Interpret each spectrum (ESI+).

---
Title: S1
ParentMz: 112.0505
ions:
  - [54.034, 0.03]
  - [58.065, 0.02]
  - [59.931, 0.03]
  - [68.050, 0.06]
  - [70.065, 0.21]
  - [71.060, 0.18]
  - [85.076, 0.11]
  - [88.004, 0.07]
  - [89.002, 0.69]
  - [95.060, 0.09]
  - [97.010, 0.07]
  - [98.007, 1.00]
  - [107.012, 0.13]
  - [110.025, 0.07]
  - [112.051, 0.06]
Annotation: Best ion formula, uncertain: C4H6N3O+. This spectrum alone may not be enough to confirm it. Much of the strong signal is not assigned to this ion. Retention time: 865 s.

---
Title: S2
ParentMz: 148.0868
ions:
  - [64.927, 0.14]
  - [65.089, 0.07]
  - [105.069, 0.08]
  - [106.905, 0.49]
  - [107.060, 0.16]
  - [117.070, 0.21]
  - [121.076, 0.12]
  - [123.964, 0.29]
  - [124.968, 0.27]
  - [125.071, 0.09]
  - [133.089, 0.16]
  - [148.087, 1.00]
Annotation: Likely inorganic or metal-containing ion. (p = 0.80). Retention time: 933 s.

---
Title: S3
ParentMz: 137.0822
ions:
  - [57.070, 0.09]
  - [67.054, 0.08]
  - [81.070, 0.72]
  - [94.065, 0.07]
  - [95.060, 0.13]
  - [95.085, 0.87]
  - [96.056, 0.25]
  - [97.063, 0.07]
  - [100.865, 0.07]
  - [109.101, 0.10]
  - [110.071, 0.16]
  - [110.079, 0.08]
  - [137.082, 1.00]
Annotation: Composition C6H9N4+; not identified further. Retention time: 854 s.

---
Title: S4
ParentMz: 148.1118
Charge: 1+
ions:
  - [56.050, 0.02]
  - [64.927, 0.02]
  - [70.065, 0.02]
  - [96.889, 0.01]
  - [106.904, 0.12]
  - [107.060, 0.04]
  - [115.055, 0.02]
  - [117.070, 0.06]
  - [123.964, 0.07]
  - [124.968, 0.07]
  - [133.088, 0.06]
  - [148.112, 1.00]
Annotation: Composition C10H14N+; not identified further. Retention time: 849 s.

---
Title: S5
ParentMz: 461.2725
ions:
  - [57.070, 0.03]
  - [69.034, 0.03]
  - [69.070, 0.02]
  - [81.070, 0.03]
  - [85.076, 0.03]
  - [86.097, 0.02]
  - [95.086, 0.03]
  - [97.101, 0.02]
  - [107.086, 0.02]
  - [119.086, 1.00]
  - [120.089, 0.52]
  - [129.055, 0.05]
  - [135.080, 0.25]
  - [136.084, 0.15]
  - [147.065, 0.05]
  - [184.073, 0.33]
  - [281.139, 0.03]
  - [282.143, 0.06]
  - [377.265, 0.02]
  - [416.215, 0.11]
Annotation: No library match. No confident formula. Mass differences fit C2H7N to 416.215. Low-mass fragments fit 135.080 C9H11O+, 119.086 C9H11+. Retention time: 844 s.

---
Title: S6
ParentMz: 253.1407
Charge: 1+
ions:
  - [57.070, 0.05, "C4H9+"]
  - [69.070, 0.05, "C5H9+"]
  - [86.911, 0.05]
  - [90.973, 0.05]
  - [109.101, 0.05, "C8H13+"]
  - [113.059, 0.07, "C6H9O2+"]
  - [141.091, 0.37, "C8H13O2+"]
  - [169.122, 0.06, "C10H17O2+ loss of C2H5NaO2"]
  - [197.117, 0.11, "C11H17O3+ loss of CH5NaO"]
  - [197.154, 0.17]
  - [211.094, 0.11, "C9H16NaO4+ loss of C3H6"]
  - [253.141, 1.00, "precursor"]
Annotation: C12H22NaO4+; most likely C12H22O4 as [M+Na]+. No structure assigned. (p = 0.85). Retention time: 856 s.
Candidates for C12H22O4 [M+Na]+, with the chance of each: Diisopropyl adipate, CC(C)OC(=O)CCCCC(=O)OC(C)C 49%; not listed 51%

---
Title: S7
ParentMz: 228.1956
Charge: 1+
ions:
  - [51.971, 0.02]
  - [55.974, 0.02]
  - [57.070, 0.07, "C4H9+"]
  - [59.028, 0.03]
  - [71.086, 0.03]
  - [81.070, 0.05, "C6H9+"]
  - [88.076, 1.00, "C4H10NO+"]
  - [92.080, 0.04]
  - [109.101, 0.03]
  - [141.128, 0.08, "C9H17O+ loss of C4H9NO"]
  - [165.161, 0.03]
  - [175.149, 0.05, "C13H19+ loss of 2 H2O + NH3"]
  - [187.189, 0.04]
  - [216.261, 0.03]
  - [228.196, 0.74, "precursor"]
Annotation: C13H26NO2+; most likely C13H25NO2 as [M+H]+. No structure assigned. (p = 0.84). Retention time: 851 s.
Candidates for C13H25NO2 [M+H]+, with the chance of each: 4-Nonanoylmorpholine, CCCCCCCCC(=O)N1CCOCC1 39%; not listed 61%

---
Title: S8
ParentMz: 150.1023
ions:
  - [52.985, 0.02]
  - [54.034, 0.02, "C3H4N+ loss of C5H8N2"]
  - [54.974, 0.02]
  - [67.935, 0.04]
  - [68.050, 0.06, "C4H6N+ loss of C4H6N2"]
  - [82.065, 0.05, "C5H8N+ loss of C3H4N2"]
  - [91.054, 0.03, "C7H7+ loss of CH5N3"]
  - [95.060, 0.03, "C5H7N2+ loss of C3H5N"]
  - [107.060, 0.05, "C6H7N2+ loss of C2H5N"]
  - [108.055, 0.03, "C5H6N3+ loss of C3H6"]
  - [108.904, 0.21]
  - [109.076, 0.16, "C6H9N2+ loss of C2H3N"]
  - [110.084, 0.16]
  - [123.092, 0.07, "C7H11N2+ loss of HCN"]
  - [133.076, 0.05, "C8H9N2+ loss of NH3"]
  - [139.024, 0.03]
  - [150.102, 1.00, "precursor"]
Annotation: Composition C8H12N3+; not identified further. (p = 0.98). Retention time: 848 s.

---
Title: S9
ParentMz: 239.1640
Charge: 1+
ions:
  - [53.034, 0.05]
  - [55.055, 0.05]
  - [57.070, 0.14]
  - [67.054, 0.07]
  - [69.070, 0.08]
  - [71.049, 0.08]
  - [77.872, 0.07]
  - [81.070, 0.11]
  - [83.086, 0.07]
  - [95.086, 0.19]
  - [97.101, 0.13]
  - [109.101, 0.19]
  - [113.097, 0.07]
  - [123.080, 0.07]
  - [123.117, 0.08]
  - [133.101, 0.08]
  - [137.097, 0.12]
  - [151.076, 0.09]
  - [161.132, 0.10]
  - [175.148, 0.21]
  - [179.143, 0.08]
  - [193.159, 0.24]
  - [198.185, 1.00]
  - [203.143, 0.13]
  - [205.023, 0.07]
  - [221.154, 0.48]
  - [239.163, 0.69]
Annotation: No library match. No confident formula. Mass differences fit H2O to 221.154, 2 H2O to 203.143, CH2O2 to 193.159, CH2O2 + H2O to 175.148. Low-mass fragments fit 161.132 C12H17+, 137.097 C9H13O+, 133.101 C10H13+, 123.117 C9H15+, 123.080 C8H11O+, 109.101 C8H13+, 97.101 C7H13+, 95.086 C7H11+, 83.086 C6H11+, 81.070 C6H9+, 71.049 C4H7O+, 69.070 C5H9+, 67.054 C5H7+, 57.070 C4H9+. Retention time: 824 s.

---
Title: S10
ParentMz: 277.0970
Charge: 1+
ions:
  - [92.081, 0.03]
  - [95.086, 0.02]
  - [263.081, 0.13, "C16H11N2O2+ loss of CH2"]
  - [277.097, 1.00, "precursor"]
Annotation: C17H13N2O2+; most likely C17H12N2O2 as [M+H]+. No structure assigned. (p = 0.74). Retention time: 857 s.

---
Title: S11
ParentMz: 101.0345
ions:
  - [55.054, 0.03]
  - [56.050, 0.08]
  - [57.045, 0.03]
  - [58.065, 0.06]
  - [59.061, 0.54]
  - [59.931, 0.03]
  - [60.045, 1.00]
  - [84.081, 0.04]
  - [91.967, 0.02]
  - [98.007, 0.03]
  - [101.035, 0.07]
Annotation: Best ion formula, uncertain: C3H5N2O2+. Much of the strong signal is not assigned to this ion. Retention time: 851 s.

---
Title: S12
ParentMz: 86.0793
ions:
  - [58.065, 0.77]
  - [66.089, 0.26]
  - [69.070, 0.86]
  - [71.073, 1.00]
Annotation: Best ion formula, uncertain: C4H9N2+. The selected precursor is its M+1 isotope peak. Retention time: 876 s.

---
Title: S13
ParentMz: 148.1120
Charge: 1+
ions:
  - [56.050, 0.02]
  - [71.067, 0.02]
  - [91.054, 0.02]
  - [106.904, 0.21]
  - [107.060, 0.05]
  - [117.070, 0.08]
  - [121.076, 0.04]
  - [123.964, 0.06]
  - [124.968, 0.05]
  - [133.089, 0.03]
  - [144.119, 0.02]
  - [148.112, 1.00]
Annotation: Composition C10H14N+; not identified further. Retention time: 873 s.

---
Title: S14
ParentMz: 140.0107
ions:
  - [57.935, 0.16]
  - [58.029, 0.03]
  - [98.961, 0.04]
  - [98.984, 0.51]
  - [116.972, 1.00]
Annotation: Best ion formula, uncertain: C2H7NO4P+. This spectrum alone may not be enough to confirm it. Much of the strong signal is not assigned to this ion. Retention time: 871 s.

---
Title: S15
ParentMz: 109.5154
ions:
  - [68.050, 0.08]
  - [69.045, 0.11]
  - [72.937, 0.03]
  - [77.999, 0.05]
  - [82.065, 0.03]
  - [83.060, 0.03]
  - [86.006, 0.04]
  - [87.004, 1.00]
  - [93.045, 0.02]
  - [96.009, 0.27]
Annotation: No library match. No confident formula. Retention time: 897 s.

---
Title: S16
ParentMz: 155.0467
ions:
  - [57.070, 0.05, "C4H9+ loss of H3PO4"]
  - [72.937, 0.13]
  - [90.948, 0.09]
  - [98.984, 1.00, "H4O4P+ loss of C4H8"]
  - [108.958, 0.02]
  - [113.964, 0.34]
  - [114.066, 0.07]
  - [114.103, 0.02]
  - [116.995, 0.03]
  - [131.974, 0.21]
Annotation: [M+H]+ of C4H11O4P, probably Diethyl hydrogen phosphate, CCOP(=O)(O)OCC. (p = 0.88). Retention time: 871 s.
Candidates for C4H11O4P [M+H]+, with the chance of each: Diethyl hydrogen phosphate, CCOP(=O)(O)OCC 88%; not listed 12%

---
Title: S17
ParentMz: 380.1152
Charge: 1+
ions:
  - [69.070, 0.12, "C5H9+"]
  - [84.081, 0.07, "C5H10N+"]
  - [86.096, 0.13, "C5H12N+"]
  - [92.120, 0.02]
  - [112.076, 1.00, "C6H10NO+"]
  - [149.060, 0.02]
  - [164.107, 0.13, "C10H14NO+"]
  - [169.065, 0.10, "C12H9O+"]
  - [173.059, 0.05, "C11H9O2+"]
  - [187.075, 0.08, "C12H11O2+"]
  - [197.059, 0.05, "C13H9O2+"]
  - [215.070, 0.53, "C13H11O3+"]
  - [295.026, 0.03]
  - [300.159, 0.68, "C18H22NO3+ loss of SO3"]
  - [380.114, 0.21, "precursor"]
Annotation: C18H22NO6S+; most likely C18H21NO6S as [M+H]+. No structure assigned. (p = 0.71). Retention time: 820 s.
Candidates for C18H21NO6S [M+H]+, with the chance of each: O=C(C=CC=CC=Cc1ccc(OS(=O)(=O)O)c(O)c1)N1CCCCC1 (in silico) 5%; O=C(C=CC=CC=Cc1ccc(O)c(OS(=O)(=O)O)c1)N1CCCCC1 (in silico) 5%; not listed 90%

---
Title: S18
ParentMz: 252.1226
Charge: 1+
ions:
  - [192.183, 0.01]
  - [196.060, 0.22, "C9H10NO4+ loss of C4H8"]
  - [210.075, 0.01]
  - [224.069, 0.02]
  - [224.092, 0.55, "C11H14NO4+ loss of C2H4"]
  - [234.193, 0.02]
  - [240.957, 0.01]
  - [252.123, 1.00, "precursor"]
Annotation: C13H18NO4+; most likely C13H17NO4 as [M+H]+. No structure assigned. (p = 0.88). Retention time: 850 s.
Candidates for C13H17NO4 [M+H]+, with the chance of each: CCOC(=O)c1cc(C(=O)OCC)c(C)nc1C 41%; not listed 59%

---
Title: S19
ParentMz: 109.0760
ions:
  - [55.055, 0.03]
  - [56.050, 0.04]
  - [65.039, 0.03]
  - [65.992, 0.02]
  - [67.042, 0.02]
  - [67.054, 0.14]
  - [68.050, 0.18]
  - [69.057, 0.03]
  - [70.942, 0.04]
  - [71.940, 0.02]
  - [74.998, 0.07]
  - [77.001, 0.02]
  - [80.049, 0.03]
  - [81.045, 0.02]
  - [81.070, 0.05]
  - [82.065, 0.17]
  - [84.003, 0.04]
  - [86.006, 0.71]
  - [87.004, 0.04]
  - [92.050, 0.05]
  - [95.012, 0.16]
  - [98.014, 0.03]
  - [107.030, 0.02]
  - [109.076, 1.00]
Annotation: C6H9N2+; most likely C6H8N2 as [M+H]+. No structure assigned. Retention time: 848 s.

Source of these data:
Species: Homo sapiens
Treatment: nonsmokers
Material: urine
Method: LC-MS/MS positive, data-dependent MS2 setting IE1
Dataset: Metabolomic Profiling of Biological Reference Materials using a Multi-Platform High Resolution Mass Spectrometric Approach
